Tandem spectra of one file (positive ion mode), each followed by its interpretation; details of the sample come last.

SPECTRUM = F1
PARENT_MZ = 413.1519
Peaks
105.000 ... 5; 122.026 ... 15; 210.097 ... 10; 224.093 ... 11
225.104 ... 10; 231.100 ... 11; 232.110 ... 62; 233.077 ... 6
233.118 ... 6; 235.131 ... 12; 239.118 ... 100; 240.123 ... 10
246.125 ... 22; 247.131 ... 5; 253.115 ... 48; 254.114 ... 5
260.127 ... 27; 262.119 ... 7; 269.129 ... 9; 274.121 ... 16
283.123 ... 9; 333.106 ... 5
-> Formula candidates: C22H25N2O4S+ 0.16. tR 220 s.

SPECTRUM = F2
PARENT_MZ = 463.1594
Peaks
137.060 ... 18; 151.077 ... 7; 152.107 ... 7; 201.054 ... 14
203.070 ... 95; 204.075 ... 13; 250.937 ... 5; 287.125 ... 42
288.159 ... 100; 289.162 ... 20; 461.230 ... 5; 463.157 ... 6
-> Tentative composition C21H28NaO10+. A better scan would help confirm this. (p = 0.71). tR 234 s.
Annotated peaks: 463.157 = C21H28NaO10+ (precursor); 287.125 = C15H20NaO4+; 151.077 = C9H11O2+; 137.060 = C8H9O2+

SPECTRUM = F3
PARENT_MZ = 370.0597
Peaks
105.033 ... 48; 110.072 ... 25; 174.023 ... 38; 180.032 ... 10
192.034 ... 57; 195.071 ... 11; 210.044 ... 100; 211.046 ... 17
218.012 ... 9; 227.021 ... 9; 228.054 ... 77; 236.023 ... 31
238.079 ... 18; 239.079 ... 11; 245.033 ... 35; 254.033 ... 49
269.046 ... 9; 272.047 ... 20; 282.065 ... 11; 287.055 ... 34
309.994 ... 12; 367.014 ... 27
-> Formula candidates: C15H16NO8S+ 0.48. tR 94 s.

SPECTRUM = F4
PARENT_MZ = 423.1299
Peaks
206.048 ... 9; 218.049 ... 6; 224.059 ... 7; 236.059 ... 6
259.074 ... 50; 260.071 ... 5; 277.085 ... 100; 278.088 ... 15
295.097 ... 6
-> Formula candidates: C21H19N4O6+ 0.09. tR 118 s.

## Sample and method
Organism: Homo sapiens
MS platform: impact
Sample: clinical group: type 1 diabetes; material: Urine; method: C18 RP-UHPLC, positive mode, Bruker Maxis Impact
Data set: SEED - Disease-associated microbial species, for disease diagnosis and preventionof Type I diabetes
Keywords: SEED Grants, GNPS, Metabolomics, Type 1 Diabetes
MassIVE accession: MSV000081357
